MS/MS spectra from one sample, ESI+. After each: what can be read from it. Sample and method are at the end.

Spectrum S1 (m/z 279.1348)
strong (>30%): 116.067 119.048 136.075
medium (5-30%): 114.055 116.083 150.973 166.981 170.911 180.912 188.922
Ion formula probably C14H19N2O4+. Class: Carboxylic acids and derivatives. Estimated probability 0.59. Retention 59 s.
Peak formulas, by exact mass: m/z 136.075 C8H10NO+; m/z 119.048 C8H7O+; m/z 114.055 C5H8NO2+
Structure candidates for C14H18N2O4 [M+H]+, most likely first: tyrosyl-proline, NC(Cc1ccc(O)cc1)C(=O)N1CCCC1C(=O)O, p=0.18; something else, p=0.82

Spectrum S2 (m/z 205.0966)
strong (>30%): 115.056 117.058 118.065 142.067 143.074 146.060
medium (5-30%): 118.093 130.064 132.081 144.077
[M+H]+ of C11H12N2O2; best candidate, uncertain: Tryptophan, NC(Cc1c[nH]c2ccccc12)C(=O)O. Class: Indoles and derivatives. Estimated probability 0.67. Retention 69 s.
Peak formulas, by exact mass: m/z 146.060 C9H8NO+; m/z 132.081 C9H10N+; m/z 130.064 C9H8N+; m/z 118.065 C8H8N+; m/z 115.056 C9H7+
Structure candidates for C11H12N2O2 [M+H]+, most likely first: Tryptophan, NC(Cc1c[nH]c2ccccc12)C(=O)O, p=0.67; something else, p=0.33

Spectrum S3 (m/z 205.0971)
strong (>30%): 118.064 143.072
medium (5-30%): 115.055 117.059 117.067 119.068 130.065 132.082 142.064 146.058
Likely formula C11H12N2O2 ([M+H]+, ion C11H13N2O2+). Class: Indoles and derivatives. Estimated probability 0.82. Retention 70 s.
Peak formulas, by exact mass: m/z 142.064 C10H8N+; m/z 132.082 C9H10N+; m/z 130.065 C9H8N+; m/z 118.064 C8H8N+; m/z 117.067 C4H9N2O2+; m/z 115.055 C9H7+
Structure candidates for C11H12N2O2 [M+H]+, most likely first: Tryptophan, NC(Cc1c[nH]c2ccccc12)C(=O)O, p=0.15; something else, p=0.85

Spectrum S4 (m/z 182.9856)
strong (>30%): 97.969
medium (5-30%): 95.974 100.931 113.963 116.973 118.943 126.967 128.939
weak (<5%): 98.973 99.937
Reads as inorganic or metal-containing ion. Estimated probability 0.80. Retention 70 s.

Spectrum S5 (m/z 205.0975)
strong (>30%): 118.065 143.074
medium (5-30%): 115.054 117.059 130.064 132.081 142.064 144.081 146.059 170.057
[M+H]+ of C11H12N2O2; best candidate, uncertain: Tryptophan, NC(Cc1c[nH]c2ccccc12)C(=O)O. Class: Indoles and derivatives. Estimated probability 0.69. Retention 81 s.
Peak formulas, by exact mass: m/z 146.059 C9H8NO+; m/z 144.081 C10H10N+; m/z 142.064 C10H8N+; m/z 132.081 C9H10N+; m/z 130.064 C9H8N+; m/z 118.065 C8H8N+; m/z 115.054 C9H7+
Structure candidates for C11H12N2O2 [M+H]+, most likely first: Tryptophan, NC(Cc1c[nH]c2ccccc12)C(=O)O, p=0.69; something else, p=0.31

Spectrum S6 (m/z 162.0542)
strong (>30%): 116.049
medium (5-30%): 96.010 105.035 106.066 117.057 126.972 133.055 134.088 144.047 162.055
Likely formula C9H7NO2 ([M+H]+, ion C9H8NO2+). Estimated probability 0.87. Retention 82 s.
Peak formulas, by exact mass: m/z 162.055 C9H8NO2+ (precursor); m/z 116.049 C8H6N+; m/z 106.066 C7H8N+; m/z 105.035 C7H5O+
Structure candidates for C9H7NO2 [M+H]+, most likely first: 2,8-Quinolinediol, O=c1ccc2cccc(O)c2[nH]1, p=0.11; something else, p=0.89

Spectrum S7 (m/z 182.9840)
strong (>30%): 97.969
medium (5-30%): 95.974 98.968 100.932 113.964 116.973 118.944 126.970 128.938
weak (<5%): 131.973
Ion formula probably C9H4KO2+. This ion alone may not settle the call. Some main peaks are unassigned, so the spectrum may be mixed. Retention 83 s.

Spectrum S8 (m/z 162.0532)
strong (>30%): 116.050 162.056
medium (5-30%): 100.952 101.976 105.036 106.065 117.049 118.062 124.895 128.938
Likely formula C9H7NO2 ([M+H]+, ion C9H8NO2+). This scan alone may not settle the call. Estimated probability 0.80. Retention 84 s.
Peak formulas, by exact mass: m/z 162.056 C9H8NO2+ (precursor); m/z 116.050 C8H6N+; m/z 106.065 C7H8N+
Structure candidates for C9H7NO2 [M+H]+, most likely first: Quinoline-4,8-diol, Oc1ccnc2c(O)cccc12, p=0.12; 2,8-Quinolinediol, O=c1ccc2cccc(O)c2[nH]1, p=0.04; something else, p=0.84

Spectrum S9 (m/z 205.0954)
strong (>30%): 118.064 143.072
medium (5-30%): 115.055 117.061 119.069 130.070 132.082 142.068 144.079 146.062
Likely formula C11H12N2O2 ([M+H]+, ion C11H13N2O2+). This scan alone may not settle the call. Estimated probability 0.90. Retention 85 s.
Peak formulas, by exact mass: m/z 132.082 C9H10N+; m/z 118.064 C8H8N+; m/z 115.055 C9H7+
Structure candidates for C11H12N2O2 [M+H]+, most likely first: Tryptophan, NC(Cc1c[nH]c2ccccc12)C(=O)O, p=0.30; something else, p=0.70

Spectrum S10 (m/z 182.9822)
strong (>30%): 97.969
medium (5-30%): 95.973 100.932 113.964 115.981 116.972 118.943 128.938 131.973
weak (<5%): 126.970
Reads as inorganic or metal-containing ion. Estimated probability 0.80. Retention 97 s.

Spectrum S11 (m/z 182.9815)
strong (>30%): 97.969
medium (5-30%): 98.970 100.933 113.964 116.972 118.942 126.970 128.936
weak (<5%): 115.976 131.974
Reads as inorganic or metal-containing ion. Estimated probability 0.80. Retention 103 s.

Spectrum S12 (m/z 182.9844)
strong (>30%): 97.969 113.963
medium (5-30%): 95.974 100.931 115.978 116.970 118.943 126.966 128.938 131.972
Reads as inorganic or metal-containing ion. Estimated probability 0.80. Retention 107 s.

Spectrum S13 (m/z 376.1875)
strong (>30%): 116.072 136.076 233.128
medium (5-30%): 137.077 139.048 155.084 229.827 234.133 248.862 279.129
Ion formula probably C19H26N3O5+. Estimated probability 0.57. Retention 110 s.
Peak formulas, by exact mass: m/z 233.128 C13H17N2O2+; m/z 155.084 C12H11+; m/z 139.048 C6H7N2O2+; m/z 136.076 C8H10NO+; m/z 116.072 C5H10NO2+
Structure candidates for C19H25N3O5 [M+H]+, most likely first: Pro-Tyr-Pro, O=C(NC(Cc1ccc(O)cc1)C(=O)N1CCCC1C(=O)O)C1CCCN1, p=0.29; Tyr-Pro-Pro, NC(Cc1ccc(O)cc1)C(=O)N1CCCC1C(=O)N1CCCC1C(=O)O, p=0.08; something else, p=0.63

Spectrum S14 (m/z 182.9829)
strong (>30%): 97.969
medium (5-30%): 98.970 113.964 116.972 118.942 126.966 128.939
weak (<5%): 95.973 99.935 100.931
Reads as inorganic or metal-containing ion. Estimated probability 0.80. Retention 111 s.

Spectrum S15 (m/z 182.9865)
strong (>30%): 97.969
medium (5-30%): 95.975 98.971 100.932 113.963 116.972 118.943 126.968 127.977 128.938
Reads as inorganic or metal-containing ion. Estimated probability 0.80. Retention 122 s.

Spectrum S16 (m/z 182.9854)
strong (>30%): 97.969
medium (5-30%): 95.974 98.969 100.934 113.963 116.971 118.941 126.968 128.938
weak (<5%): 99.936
Reads as inorganic or metal-containing ion. Estimated probability 0.80. Retention 137 s.

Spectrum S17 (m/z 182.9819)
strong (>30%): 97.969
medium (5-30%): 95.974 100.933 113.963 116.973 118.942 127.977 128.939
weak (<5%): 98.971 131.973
Reads as inorganic or metal-containing ion. Estimated probability 0.80. Retention 145 s.

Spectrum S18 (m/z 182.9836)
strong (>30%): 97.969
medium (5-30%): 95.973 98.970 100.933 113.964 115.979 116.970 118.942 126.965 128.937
Reads as inorganic or metal-containing ion. Estimated probability 0.80. Retention 146 s.

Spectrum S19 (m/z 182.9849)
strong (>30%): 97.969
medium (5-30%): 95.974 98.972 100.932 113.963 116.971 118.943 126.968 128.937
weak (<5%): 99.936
Reads as inorganic or metal-containing ion. Estimated probability 0.80. Retention 148 s.

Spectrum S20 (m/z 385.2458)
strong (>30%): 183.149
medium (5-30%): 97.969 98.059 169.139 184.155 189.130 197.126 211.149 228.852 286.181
Ion formula probably C18H33N4O5+. This spectrum alone may not be enough to confirm it. Estimated probability 0.56. Retention 159 s.
Peak formulas, by exact mass: m/z 211.149 C16H19+; m/z 197.126 C5H17N4O4+; m/z 189.130 C13H17O+; m/z 183.149 C10H19N2O+; m/z 98.059 C5H8NO+

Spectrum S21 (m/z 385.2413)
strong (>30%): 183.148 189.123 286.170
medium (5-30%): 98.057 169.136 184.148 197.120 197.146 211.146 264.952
Likely formula C18H32N4O5 ([M+H]+, ion C18H33N4O5+). Class: Polypeptides. This scan alone may not settle the call. Estimated probability 0.85. Retention 163 s.
Peak formulas, by exact mass: m/z 189.123 C8H17N2O3+; m/z 183.148 C10H19N2O+
Structure candidates for C18H32N4O5 [M+H]+, most likely first: CC(C)CC(NC(=O)C1CCCN1C(=O)C(N)C(C)C)C(=O)NCC(=O)O (in silico), p=0.14; CCC(C)C(NC(=O)C1CCCN1C(=O)C(N)C(C)C)C(=O)NCC(=O)O (in silico), p=0.04; something else, p=0.82

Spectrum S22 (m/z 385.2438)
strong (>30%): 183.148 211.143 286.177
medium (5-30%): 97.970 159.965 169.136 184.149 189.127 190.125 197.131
Ion formula probably C18H33N4O5+. Estimated probability 0.57. Retention 164 s.
Peak formulas, by exact mass: m/z 286.177 C13H24N3O4+; m/z 190.125 C12H16NO+; m/z 189.127 C13H17O+; m/z 183.148 C10H19N2O+

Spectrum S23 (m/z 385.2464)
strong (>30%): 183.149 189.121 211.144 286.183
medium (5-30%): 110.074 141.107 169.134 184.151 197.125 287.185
Likely formula C18H32N4O5 ([M+H]+, ion C18H33N4O5+). Class: Polypeptides. This scan alone may not settle the call. Estimated probability 0.85. Retention 165 s.
Peak formulas, by exact mass: m/z 211.144 C11H19N2O2+; m/z 197.125 C5H17N4O4+; m/z 183.149 C10H19N2O+; m/z 169.134 C9H17N2O+
Structure candidates for C18H32N4O5 [M+H]+, most likely first: CC(C)CC(NC(=O)C1CCCN1C(=O)C(N)C(C)C)C(=O)NCC(=O)O (in silico), p=0.14; CCC(C)C(NC(=O)C1CCCN1C(=O)C(N)C(C)C)C(=O)NCC(=O)O (in silico), p=0.04; something else, p=0.82

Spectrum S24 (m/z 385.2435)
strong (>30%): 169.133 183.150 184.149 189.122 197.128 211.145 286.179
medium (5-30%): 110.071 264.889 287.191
Ion formula probably C18H33N4O5+. Estimated probability 0.54. Retention 165 s.
Peak formulas, by exact mass: m/z 211.145 C11H19N2O2+; m/z 197.128 C10H17N2O2+; m/z 189.122 C8H17N2O3+; m/z 183.150 C10H19N2O+; m/z 169.133 C9H17N2O+; m/z 110.071 C5H8N3+

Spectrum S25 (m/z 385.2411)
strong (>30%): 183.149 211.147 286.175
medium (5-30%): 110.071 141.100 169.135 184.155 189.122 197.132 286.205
Likely formula C18H32N4O5 ([M+H]+, ion C18H33N4O5+). Class: Polypeptides. This scan alone may not settle the call. Estimated probability 0.84. Retention 167 s.
Peak formulas, by exact mass: m/z 286.205 C15H28NO4+; m/z 286.175 C13H24N3O4+; m/z 197.132 C15H17+; m/z 189.122 C8H17N2O3+; m/z 183.149 C10H19N2O+; m/z 169.135 C9H17N2O+; m/z 110.071 C5H8N3+
Structure candidates for C18H32N4O5 [M+H]+, most likely first: CC(C)CC(NC(=O)C1CCCN1C(=O)C(N)C(C)C)C(=O)NCC(=O)O (in silico), p=0.14; CCC(C)C(NC(=O)C1CCCN1C(=O)C(N)C(C)C)C(=O)NCC(=O)O (in silico), p=0.04; something else, p=0.82

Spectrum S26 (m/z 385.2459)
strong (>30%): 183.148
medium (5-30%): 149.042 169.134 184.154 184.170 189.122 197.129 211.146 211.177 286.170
Likely formula C18H32N4O5 ([M+H]+, ion C18H33N4O5+). Class: Polypeptides. This scan alone may not settle the call. Estimated probability 0.88. Retention 168 s.
Peak formulas, by exact mass: m/z 211.146 C11H19N2O2+; m/z 197.129 C10H17N2O2+; m/z 189.122 C8H17N2O3+; m/z 184.170 C11H22NO+; m/z 183.148 C10H19N2O+; m/z 169.134 C9H17N2O+
Structure candidates for C18H32N4O5 [M+H]+, most likely first: CC(C)CC(NC(=O)C1CCCN1C(=O)C(N)C(C)C)C(=O)NCC(=O)O (in silico), p=0.14; CCC(C)C(NC(=O)C1CCCN1C(=O)C(N)C(C)C)C(=O)NCC(=O)O (in silico), p=0.04; something else, p=0.82

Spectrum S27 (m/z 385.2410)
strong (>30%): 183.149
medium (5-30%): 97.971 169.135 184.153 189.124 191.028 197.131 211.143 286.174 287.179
Likely formula C18H32N4O5 ([M+H]+, ion C18H33N4O5+). Class: Polypeptides. This scan alone may not settle the call. Estimated probability 0.89. Retention 169 s.
Peak formulas, by exact mass: m/z 286.174 C13H24N3O4+; m/z 211.143 C11H19N2O2+; m/z 189.124 C8H17N2O3+; m/z 183.149 C10H19N2O+; m/z 169.135 C9H17N2O+
Structure candidates for C18H32N4O5 [M+H]+, most likely first: CC(C)CC(NC(=O)C1CCCN1C(=O)C(N)C(C)C)C(=O)NCC(=O)O (in silico), p=0.14; CCC(C)C(NC(=O)C1CCCN1C(=O)C(N)C(C)C)C(=O)NCC(=O)O (in silico), p=0.04; something else, p=0.82

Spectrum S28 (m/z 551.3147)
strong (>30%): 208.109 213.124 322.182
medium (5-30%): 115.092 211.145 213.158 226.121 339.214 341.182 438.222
Likely formula C26H42N6O7 ([M+H]+, ion C26H43N6O7+). This scan alone may not settle the call. Estimated probability 0.73. Retention 198 s.
Peak formulas, by exact mass: m/z 438.222 C21H32N3O7+; m/z 322.182 C14H28NO7+; m/z 226.121 C15H16NO+; m/z 213.124 C10H17N2O3+; m/z 211.145 C11H19N2O2+; m/z 208.109 C10H14N3O2+

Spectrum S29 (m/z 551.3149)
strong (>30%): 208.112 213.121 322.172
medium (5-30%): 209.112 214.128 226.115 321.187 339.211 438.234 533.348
Likely formula C26H42N6O7 ([M+H]+, ion C26H43N6O7+). This scan alone may not settle the call. Estimated probability 0.81. Retention 200 s.
Peak formulas, by exact mass: m/z 438.234 C20H32N5O6+; m/z 322.172 C11H24N5O6+; m/z 226.115 C5H16N5O5+; m/z 214.128 C8H16N5O2+; m/z 208.112 C15H14N+

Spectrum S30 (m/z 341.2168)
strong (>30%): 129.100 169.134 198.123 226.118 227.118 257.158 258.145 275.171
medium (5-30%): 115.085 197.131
Likely formula C16H28N4O4 ([M+H]+, ion C16H29N4O4+). This scan alone may not settle the call. Estimated probability 0.77. Retention 203 s.
Peak formulas, by exact mass: m/z 275.171 C11H23N4O4+; m/z 258.145 C11H20N3O4+; m/z 257.158 C11H21N4O3+; m/z 227.118 C14H15N2O+; m/z 226.118 C10H16N3O3+; m/z 198.123 C9H16N3O2+; m/z 169.134 C9H17N2O+; m/z 115.085 C5H11N2O+

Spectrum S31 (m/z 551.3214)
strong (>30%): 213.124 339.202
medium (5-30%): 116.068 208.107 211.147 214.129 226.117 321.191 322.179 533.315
Likely formula C26H42N6O7 ([M+H]+, ion C26H43N6O7+). Estimated probability 0.89. Retention 210 s.
Peak formulas, by exact mass: m/z 533.315 C26H41N6O6+; m/z 322.179 C16H24N3O4+; m/z 226.117 C10H16N3O3+; m/z 213.124 C10H17N2O3+; m/z 211.147 C16H19+

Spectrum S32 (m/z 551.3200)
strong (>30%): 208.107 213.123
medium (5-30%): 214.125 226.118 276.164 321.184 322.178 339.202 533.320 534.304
Likely formula C26H42N6O7 ([M+H]+, ion C26H43N6O7+). This scan alone may not settle the call. Estimated probability 0.88. Retention 213 s.
Peak formulas, by exact mass: m/z 322.178 C16H24N3O4+; m/z 321.184 C17H25N2O4+; m/z 226.118 C10H16N3O3+; m/z 213.123 C10H17N2O3+; m/z 208.107 C10H14N3O2+

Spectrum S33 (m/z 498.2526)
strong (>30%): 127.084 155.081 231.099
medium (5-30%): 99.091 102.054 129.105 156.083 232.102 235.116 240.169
Likely formula C22H35N5O8 ([M+H]+, ion C22H36N5O8+). Class: Polypeptides. This scan alone may not settle the call. Estimated probability 0.84. Retention 214 s.
Peak formulas, by exact mass: m/z 231.099 C9H15N2O5+; m/z 155.081 C7H11N2O2+; m/z 102.054 C4H8NO2+; m/z 99.091 C5H11N2+

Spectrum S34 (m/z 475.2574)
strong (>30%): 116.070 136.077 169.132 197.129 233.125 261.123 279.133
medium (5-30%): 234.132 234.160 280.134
Likely formula C24H34N4O6 ([M+H]+, ion C24H35N4O6+). This scan alone may not settle the call. Estimated probability 0.79. Retention 228 s.
Peak formulas, by exact mass: m/z 234.160 C13H20N3O+; m/z 234.132 C10H20NO5+; m/z 233.125 C8H17N4O4+; m/z 197.129 C10H17N2O2+; m/z 169.132 C9H17N2O+; m/z 136.077 C8H10NO+; m/z 116.070 C5H10NO2+
Structure candidates for C24H34N4O6 [M+H]+, most likely first: CC(C)C(N)C(=O)N1CCCC1C(=O)NC(Cc1ccc(O)cc1)C(=O)N1CCCC1C(=O)O (in silico), p=0.16; something else, p=0.84

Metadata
Sample origin: Penicillium solitum
Acquired on: compact
Preparation in this study: Cultures grown on Cheese Curd Agar, extracted with acetonitrile, analysed by LC-MS/MS on a Bruker compact instrument.
Method: LC-MS/MS, Bruker compact
Extract: acetonitrile
Medium: Cheese Curd Agar
Genotype: wild type
Project: 20200304 WT laeA P.solitum extracts
Tags: fungi, laeA
Accession: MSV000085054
